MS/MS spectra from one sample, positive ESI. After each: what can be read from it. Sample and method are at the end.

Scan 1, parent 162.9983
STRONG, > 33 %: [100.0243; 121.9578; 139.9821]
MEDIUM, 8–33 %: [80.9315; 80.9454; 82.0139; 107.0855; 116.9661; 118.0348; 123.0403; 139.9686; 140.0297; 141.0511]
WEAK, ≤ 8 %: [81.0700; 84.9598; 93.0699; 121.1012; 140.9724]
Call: Not annotated. Observed at 4.7 min.

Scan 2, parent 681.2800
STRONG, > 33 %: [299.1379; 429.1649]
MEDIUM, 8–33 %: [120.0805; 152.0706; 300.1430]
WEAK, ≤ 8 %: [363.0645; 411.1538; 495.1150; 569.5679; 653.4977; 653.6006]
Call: Fragments with one fitting formula: 152.0706 C8H10NO2+, 120.0805 C8H10N+. Tentative formulas, best first: C39H41N2O9+ 0.23. Observed at 4.7 min.

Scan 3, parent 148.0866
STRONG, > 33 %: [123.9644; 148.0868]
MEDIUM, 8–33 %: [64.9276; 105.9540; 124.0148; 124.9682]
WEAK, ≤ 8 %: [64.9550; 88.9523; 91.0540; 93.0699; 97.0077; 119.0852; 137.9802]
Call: Best ion formula, uncertain: C8H10N3+. This spectrum alone may not be enough to confirm it. Some main peaks are unassigned, so the spectrum may be mixed. Observed at 4.7 min.

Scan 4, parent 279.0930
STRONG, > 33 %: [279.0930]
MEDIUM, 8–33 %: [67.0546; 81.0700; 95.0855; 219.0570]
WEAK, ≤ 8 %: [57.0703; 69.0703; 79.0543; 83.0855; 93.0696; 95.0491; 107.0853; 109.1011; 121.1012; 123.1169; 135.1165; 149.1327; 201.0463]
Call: The ion is C18H16OP+. Observed at 4.8 min.

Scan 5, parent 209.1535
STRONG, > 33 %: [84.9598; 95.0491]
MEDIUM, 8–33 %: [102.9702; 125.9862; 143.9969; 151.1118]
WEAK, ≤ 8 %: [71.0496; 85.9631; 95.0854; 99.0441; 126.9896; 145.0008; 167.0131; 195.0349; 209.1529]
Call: The ion is C13H21O2+. This scan alone may not settle the call. Some main peaks are unassigned, so the spectrum may be mixed. Observed at 4.8 min.

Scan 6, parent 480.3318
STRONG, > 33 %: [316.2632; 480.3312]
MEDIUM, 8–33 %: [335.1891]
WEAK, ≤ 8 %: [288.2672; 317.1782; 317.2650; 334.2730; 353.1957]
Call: Best ion formula, uncertain: C27H46NO6+. This scan alone may not settle the call. Observed at 4.8 min.
Assigned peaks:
  m/z 316.2632 C21H34NO+
  m/z 334.2730 C21H36NO2+
  m/z 480.3312 C27H46NO6+ precursor

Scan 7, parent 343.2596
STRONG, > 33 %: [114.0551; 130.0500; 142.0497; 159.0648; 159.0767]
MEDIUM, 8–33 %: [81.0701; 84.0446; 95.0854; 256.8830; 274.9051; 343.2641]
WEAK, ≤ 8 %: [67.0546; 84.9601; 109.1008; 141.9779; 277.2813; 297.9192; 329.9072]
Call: Fragments with one fitting formula: 159.0767 C6H11N2O3+, 142.0497 C6H8NO3+, 130.0500 C5H8NO3+, 114.0551 C5H8NO2+, 109.1008 C8H13+, 95.0854 C7H11+, 84.0446 C4H6NO+, 81.0701 C6H9+, 67.0546 C5H7+. Observed at 4.8 min.

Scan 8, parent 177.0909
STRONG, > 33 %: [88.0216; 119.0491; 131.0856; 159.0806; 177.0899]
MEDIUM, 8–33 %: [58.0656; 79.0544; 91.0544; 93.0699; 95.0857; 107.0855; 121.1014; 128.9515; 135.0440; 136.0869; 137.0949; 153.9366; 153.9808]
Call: Likely formula C11H12O2 ([M+H]+, ion C11H13O2+). Observed at 4.8 min.
Assigned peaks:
  m/z 79.0544 C6H7+ (loss of C5H6O2)
  m/z 91.0544 C7H7+ (loss of C4H6O2)
  m/z 93.0699 C7H9+ (loss of C4H4O2)
  m/z 95.0857 C7H11+ (loss of C4H2O2)
  m/z 107.0855 C8H11+ (loss of C3H2O2)
  m/z 119.0491 C8H7O+ (loss of C3H6O)
  m/z 121.1014 C9H13+ (loss of C2O2)
  m/z 131.0856 C10H11+ (loss of CH2O2)
  m/z 135.0440 C8H7O2+ (loss of C3H6)
  m/z 159.0806 C11H11O+ (loss of H2O)
  m/z 177.0899 C11H13O2+ precursor

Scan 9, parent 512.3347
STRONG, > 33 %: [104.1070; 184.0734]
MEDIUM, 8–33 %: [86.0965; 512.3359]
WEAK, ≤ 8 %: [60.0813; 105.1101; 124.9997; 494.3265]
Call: Tentatively the lipid LPC 16:0;O (C24H50NO8P, [M+H]+). Observed at 4.8 min.
Assigned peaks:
  m/z 60.0813 C3H10N+
  m/z 86.0965 C5H12N+
  m/z 104.1070 C5H14NO+
  m/z 124.9997 C2H6O4P+
  m/z 184.0734 C5H15NO4P+
  m/z 512.3359 C24H51NO8P+ precursor

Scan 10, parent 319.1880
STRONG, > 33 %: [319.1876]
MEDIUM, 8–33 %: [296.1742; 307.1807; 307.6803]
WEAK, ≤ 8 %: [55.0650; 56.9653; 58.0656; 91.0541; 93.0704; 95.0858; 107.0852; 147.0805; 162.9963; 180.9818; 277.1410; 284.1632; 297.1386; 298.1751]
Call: Precursor loses C3H6 to 277.1410. Fragments with one fitting formula: 107.0852 C8H11+, 95.0858 C7H11+, 93.0704 C7H9+, 91.0541 C7H7+, 58.0656 C3H8N+. Possible markers: 91.0541 (benzyl or tropylium). Observed at 4.8 min.

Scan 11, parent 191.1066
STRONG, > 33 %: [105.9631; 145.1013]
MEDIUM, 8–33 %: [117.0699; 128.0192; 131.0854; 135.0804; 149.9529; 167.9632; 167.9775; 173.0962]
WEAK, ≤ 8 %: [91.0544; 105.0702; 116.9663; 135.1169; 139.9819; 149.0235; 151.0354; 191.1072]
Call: The ion is C12H15O2+. Some main peaks are unassigned, so the spectrum may be mixed. Observed at 4.8 min.

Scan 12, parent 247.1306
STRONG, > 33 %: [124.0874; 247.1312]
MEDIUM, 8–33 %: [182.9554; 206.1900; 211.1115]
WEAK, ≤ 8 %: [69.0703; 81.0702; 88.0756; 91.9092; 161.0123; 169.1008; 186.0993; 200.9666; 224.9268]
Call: The ion is C13H20NaO3+. Another ion of the same compound would help confirm this. Observed at 4.8 min.

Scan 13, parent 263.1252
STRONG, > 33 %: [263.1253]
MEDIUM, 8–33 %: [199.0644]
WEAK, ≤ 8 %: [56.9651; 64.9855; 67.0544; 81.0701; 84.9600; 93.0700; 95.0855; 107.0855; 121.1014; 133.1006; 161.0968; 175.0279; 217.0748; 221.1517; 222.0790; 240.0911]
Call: The ion is C13H20NaO4+. Another ion of the same compound would help confirm this. Observed at 4.9 min.

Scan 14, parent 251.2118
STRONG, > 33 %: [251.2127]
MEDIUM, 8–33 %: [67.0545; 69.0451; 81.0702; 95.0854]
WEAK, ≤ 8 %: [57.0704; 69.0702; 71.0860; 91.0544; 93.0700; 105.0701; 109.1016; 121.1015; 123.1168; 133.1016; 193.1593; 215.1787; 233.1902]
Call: Tentative formulas, best first: C15H27N2O+ 0.62. Top candidate: [M+H]+ of C15H26N2O. Under C15H27N2O+: assigned ions: 193.1593 C13H21O+, 133.1016 C10H13+, 123.1168 C9H15+, 121.1015 C9H13+, 109.1016 C8H13+, 105.0701 C8H9+, 95.0854 C7H11+, 93.0700 C7H9+, 91.0544 C7H7+, 81.0702 C6H9+, 71.0860 C5H11+, 69.0702 C5H9+, 69.0451 C3H5N2+, 67.0545 C5H7+, 57.0704 C4H9+. Observed at 4.9 min.

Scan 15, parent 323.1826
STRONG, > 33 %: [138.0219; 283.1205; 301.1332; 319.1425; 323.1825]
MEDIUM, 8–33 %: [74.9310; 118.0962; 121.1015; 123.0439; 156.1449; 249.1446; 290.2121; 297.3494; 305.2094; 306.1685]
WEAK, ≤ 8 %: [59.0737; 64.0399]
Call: Best ion formula, uncertain: C16H28NaO5+. Another ion of the same compound would help confirm this. Observed at 4.9 min.

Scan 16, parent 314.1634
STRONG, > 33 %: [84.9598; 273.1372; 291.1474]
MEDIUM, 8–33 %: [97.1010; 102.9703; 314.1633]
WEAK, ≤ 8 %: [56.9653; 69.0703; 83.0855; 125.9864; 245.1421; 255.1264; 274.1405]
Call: Fragments with one fitting formula: 97.1010 C7H13+, 83.0855 C6H11+. Observed at 4.9 min.

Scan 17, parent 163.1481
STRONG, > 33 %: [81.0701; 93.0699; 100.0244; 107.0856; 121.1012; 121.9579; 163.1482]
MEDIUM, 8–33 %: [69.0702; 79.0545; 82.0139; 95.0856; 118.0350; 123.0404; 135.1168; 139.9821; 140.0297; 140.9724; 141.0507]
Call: The ion is C12H19+. May be an in-source fragment. Observed at 4.9 min.

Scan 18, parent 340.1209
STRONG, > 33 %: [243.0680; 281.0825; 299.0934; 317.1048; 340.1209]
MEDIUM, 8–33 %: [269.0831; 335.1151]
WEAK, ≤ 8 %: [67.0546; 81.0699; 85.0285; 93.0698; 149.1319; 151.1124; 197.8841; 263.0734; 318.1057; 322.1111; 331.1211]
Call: Fragments with one fitting formula: 85.0285 C4H5O2+, 81.0699 C6H9+, 67.0546 C5H7+. Observed at 4.9 min.

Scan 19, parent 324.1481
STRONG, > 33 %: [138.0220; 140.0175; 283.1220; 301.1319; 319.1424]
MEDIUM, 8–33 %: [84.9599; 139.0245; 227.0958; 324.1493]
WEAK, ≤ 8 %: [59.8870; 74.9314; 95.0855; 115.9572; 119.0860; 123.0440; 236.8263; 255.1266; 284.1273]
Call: Fragments with one fitting formula: 123.0440 C7H7O2+, 119.0860 C9H11+, 95.0855 C7H11+. Observed at 4.9 min.

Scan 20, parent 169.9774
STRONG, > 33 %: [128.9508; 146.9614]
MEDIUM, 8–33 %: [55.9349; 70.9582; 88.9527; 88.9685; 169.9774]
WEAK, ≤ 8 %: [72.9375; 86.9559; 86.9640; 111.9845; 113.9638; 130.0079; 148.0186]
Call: Likely inorganic or metal-containing ion. Observed at 4.9 min.

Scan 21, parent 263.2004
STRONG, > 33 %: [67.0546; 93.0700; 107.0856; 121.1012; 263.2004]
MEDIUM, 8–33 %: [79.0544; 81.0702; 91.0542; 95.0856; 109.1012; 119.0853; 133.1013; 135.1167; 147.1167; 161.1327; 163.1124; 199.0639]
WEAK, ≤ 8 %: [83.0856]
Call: Tentatively the lipid FA 17:3;O (C17H28O3, [M+H-H2O]+). Observed at 4.9 min.
Assigned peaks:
  m/z 67.0546 C5H7+
  m/z 79.0544 C6H7+
  m/z 81.0702 C6H9+
  m/z 83.0856 C6H11+
  m/z 91.0542 C7H7+
  m/z 93.0700 C7H9+
  m/z 95.0856 C7H11+
  m/z 107.0856 C8H11+
  m/z 109.1012 C8H13+
  m/z 119.0853 C9H11+
  m/z 121.1012 C9H13+
  m/z 133.1013 C10H13+
  m/z 135.1167 C10H15+
  m/z 147.1167 C11H15+
  m/z 161.1327 C12H17+
  m/z 163.1124 C11H15O+
  m/z 263.2004 C17H27O2+ precursor

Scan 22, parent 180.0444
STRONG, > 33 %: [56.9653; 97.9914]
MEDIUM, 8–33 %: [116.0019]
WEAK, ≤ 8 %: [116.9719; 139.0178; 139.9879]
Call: Probably not a sample metabolite as such: calcium adduct ion, CaC6H10N3O+. Observed at 5.0 min.

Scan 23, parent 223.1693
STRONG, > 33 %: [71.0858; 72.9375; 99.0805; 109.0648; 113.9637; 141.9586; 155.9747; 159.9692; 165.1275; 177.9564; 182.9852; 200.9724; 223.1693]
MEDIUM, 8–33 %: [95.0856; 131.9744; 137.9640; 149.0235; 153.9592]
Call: The ion is C14H23O2+. This scan alone may not settle the call. Some main peaks are unassigned, so the spectrum may be mixed. Observed at 5.0 min.

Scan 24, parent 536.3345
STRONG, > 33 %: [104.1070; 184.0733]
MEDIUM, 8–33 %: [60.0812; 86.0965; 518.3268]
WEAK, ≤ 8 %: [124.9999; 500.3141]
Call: Tentatively the lipid LPC 18:2;O (C26H50NO8P, [M+H]+). Observed at 5.0 min.
Assigned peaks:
  m/z 60.0812 C3H10N+
  m/z 86.0965 C5H12N+
  m/z 104.1070 C5H14NO+
  m/z 124.9999 C2H6O4P+
  m/z 184.0733 C5H15NO4P+

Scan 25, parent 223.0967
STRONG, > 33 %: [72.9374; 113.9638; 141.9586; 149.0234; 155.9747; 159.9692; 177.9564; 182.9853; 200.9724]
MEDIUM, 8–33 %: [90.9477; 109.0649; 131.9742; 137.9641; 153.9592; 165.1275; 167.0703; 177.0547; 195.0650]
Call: Likely formula C12H14O4 ([M+H]+, ion C12H15O4+). Some main peaks are unassigned, so the spectrum may be mixed. Observed at 5.0 min.

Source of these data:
Sample origin: Mus musculus
Acquired on: Q Exactive
Study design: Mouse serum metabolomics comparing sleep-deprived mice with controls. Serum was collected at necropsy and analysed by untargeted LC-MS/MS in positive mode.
Sample metadata: treatment: control (no sleep deprivation); extract: methanol-water (4:1); method: C18 reverse phase, positive mode, Q Exactive; material: serum; strain: C57BL/6N; health: healthy
Data set: ONR Primary - plasma
